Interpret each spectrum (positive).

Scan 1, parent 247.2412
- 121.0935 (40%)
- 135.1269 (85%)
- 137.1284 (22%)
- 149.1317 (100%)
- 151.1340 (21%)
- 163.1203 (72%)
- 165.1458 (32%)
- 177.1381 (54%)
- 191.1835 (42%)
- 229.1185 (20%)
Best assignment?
Best ion formula, uncertain: C18H31+. Some main peaks are unassigned, so the spectrum may be mixed. Eluted at 2027 s.

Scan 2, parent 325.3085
- 95.0853 (55%) "C7H11+"
- 97.1009 (37%) "C7H13+"
- 109.1009 (45%) "C8H13+"
- 111.1165 (22%) "C8H15+"
- 123.1165 (32%) "C9H15+"
- 128.9533 (15%)
- 137.1319 (20%) "C10H17+"
- 235.2408 (15%) "C17H31+"
- 257.2460 (28%)
- 325.3055 (100%)
What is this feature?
Best ion formula, uncertain: C21H41O2+. Eluted at 2032 s.

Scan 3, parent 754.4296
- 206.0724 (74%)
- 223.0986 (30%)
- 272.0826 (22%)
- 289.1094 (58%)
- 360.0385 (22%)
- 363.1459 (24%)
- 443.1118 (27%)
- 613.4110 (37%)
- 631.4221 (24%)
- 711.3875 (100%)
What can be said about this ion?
Precursor loses C2H8NO4P to 613.4110. Eluted at 2034 s.

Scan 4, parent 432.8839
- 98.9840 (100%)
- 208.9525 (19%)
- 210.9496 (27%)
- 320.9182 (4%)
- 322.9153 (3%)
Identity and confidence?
Likely inorganic or metal-containing ion. Eluted at 2036 s.

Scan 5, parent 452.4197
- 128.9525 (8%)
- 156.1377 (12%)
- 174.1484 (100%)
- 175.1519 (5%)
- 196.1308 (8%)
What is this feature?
Tentative formulas, best first: C27H54N3O2+ 0.15. Low-mass fragments fit 174.1484 C9H20NO2+, 156.1377 C9H18NO+. Eluted at 2044 s.

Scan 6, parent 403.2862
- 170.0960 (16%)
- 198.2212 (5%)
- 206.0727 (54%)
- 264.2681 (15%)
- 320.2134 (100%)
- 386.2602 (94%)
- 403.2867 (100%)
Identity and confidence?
Tentative formulas, best first: C25H40ClN2+ 0.39. Precursor loses NH3 to 386.2602. Low-mass fragments fit 170.0960 C12H12N+. Eluted at 2049 s.

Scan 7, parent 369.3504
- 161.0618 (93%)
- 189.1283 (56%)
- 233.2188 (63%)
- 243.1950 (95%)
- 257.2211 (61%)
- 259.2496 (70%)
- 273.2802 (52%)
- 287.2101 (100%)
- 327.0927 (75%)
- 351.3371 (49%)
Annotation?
Ion formula C27H45+; adduct and structure open. This scan alone may not settle the call. Some main peaks are unassigned, so the spectrum may be mixed. Eluted at 2055 s.

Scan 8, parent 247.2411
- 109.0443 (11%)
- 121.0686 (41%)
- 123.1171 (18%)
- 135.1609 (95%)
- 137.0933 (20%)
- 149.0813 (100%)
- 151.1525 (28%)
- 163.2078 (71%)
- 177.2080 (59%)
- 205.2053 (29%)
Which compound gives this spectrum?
Ion formula C18H31+; adduct and structure open. This scan alone may not settle the call. Some main peaks are unassigned, so the spectrum may be mixed. Eluted at 2093 s.

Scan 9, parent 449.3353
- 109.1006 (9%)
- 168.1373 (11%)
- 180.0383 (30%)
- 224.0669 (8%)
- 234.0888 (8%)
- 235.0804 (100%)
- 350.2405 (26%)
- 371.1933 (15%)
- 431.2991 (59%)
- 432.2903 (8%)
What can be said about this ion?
Low-mass fragments fit 109.1006 C8H13+. Eluted at 2093 s.

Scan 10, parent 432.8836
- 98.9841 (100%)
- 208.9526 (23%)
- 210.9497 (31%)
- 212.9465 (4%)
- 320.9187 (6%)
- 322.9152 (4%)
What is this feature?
Likely inorganic or metal-containing ion. Eluted at 2103 s.

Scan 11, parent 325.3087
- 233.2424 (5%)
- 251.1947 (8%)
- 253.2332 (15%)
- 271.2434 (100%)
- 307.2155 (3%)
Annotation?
Ion formula C21H41O2+; adduct and structure open. This scan alone may not settle the call. Some main peaks are unassigned, so the spectrum may be mixed. Eluted at 2109 s.

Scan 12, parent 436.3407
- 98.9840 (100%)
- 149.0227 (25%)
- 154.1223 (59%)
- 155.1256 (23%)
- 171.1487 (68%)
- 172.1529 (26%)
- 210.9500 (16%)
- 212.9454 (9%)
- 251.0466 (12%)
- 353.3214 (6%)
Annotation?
Low-mass fragments fit 171.1487 C9H19N2O+, 154.1223 C9H16NO+. Eluted at 2114 s.

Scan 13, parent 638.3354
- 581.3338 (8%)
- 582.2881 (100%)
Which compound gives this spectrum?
Best ion formula, uncertain: C33H54NO7P2+. Another ion of the same compound would help confirm this. Eluted at 2116 s.

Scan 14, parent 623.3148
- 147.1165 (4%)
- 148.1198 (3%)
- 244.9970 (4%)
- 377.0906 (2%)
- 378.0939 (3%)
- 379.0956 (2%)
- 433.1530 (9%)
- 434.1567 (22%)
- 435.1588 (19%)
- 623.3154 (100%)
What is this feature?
Best ion formula, uncertain: C33H51O7P2+. The selected precursor is its M+2 isotope peak. Eluted at 2123 s.

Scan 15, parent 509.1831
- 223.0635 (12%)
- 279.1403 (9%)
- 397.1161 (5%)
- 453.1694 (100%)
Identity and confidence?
Tentative formulas, best first: C26H29N4O5S+ 0.13. Eluted at 2130 s.

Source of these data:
Sample origin: Mus musculus
Instrument: LTQ Orbitrap Velos
Preparation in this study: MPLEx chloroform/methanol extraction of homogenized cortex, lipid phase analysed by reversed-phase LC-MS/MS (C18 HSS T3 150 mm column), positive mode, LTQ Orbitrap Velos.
Study design: Lipidomics of C57BL/6J mouse cortex after infection with wild-type West Nile virus, an E218A mutant, or mock inoculation with PBS. Samples were collected at 1, 2, 4 and 6 days after infection with 5 mice per group.
Time: 2 days
Extract: MPLEx chloroform/methanol, lipid phase
Method: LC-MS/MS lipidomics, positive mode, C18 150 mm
Treatment: mock (PBS)
Strain: C57BL/6J
Material: brain cortex
Study: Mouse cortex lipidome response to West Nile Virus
